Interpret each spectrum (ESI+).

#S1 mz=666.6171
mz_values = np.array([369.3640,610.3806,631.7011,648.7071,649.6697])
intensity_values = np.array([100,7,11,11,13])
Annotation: Best ion formula, uncertain: C45H80NO2+. This scan alone may not settle the call. Much of the strong signal is not assigned to this ion. Eluted at 28.5 min.

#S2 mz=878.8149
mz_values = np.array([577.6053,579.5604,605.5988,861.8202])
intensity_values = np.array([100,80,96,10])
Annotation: Best ion formula, uncertain: C55H108NO6+. Eluted at 28.6 min.

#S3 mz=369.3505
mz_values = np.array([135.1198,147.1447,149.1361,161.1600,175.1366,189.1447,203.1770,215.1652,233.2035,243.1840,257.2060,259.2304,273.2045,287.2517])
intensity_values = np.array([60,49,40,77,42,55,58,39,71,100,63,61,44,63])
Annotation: Composition C27H45+; not identified further. This scan alone may not settle the call. Much of the strong signal is not assigned to this ion. Eluted at 28.3 min.

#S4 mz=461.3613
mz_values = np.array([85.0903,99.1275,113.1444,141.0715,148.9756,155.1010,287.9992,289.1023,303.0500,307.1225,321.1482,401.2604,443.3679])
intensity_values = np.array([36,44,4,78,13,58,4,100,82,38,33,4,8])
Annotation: Best ion formula, uncertain: C29H49O4+. This ion alone may not settle the call. Much of the strong signal is not assigned to this ion. Eluted at 28.8 min.

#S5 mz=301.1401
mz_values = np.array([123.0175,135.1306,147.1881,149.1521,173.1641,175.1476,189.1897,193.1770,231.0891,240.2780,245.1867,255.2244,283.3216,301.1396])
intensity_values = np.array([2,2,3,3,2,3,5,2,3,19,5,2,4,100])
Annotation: Composition C16H22NaO4+; not identified further. This ion alone may not settle the call. Eluted at 28.4 min.

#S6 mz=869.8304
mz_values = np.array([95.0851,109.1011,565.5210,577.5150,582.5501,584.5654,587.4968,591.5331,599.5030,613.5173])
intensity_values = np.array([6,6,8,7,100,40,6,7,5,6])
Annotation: Fragments with one fitting formula: 109.1011 C8H13+, 95.0851 C7H11+. Eluted at 28.2 min.

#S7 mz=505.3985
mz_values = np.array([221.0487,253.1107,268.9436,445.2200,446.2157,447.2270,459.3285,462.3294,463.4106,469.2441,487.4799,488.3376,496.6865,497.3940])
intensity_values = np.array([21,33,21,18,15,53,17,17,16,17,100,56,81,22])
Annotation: Best ion formula, uncertain: C30H53N2O4+. This scan alone may not settle the call. Much of the strong signal is not assigned to this ion. Eluted at 28.6 min.

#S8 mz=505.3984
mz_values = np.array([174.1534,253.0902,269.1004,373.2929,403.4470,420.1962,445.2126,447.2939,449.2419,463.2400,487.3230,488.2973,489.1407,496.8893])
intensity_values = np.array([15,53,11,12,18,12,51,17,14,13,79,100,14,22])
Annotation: Best ion formula, uncertain: C30H53N2O4+. This scan alone may not settle the call. Eluted at 27.8 min.

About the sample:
Sample origin: Homo sapiens
Mass spectrometer: LTQ Velos ETD
Preparation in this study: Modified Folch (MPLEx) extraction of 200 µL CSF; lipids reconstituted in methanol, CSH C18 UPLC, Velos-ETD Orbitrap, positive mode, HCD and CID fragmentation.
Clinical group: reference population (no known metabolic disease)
Method: lipidomics LC-MS/MS positive mode
Material: cerebrospinal fluid
Data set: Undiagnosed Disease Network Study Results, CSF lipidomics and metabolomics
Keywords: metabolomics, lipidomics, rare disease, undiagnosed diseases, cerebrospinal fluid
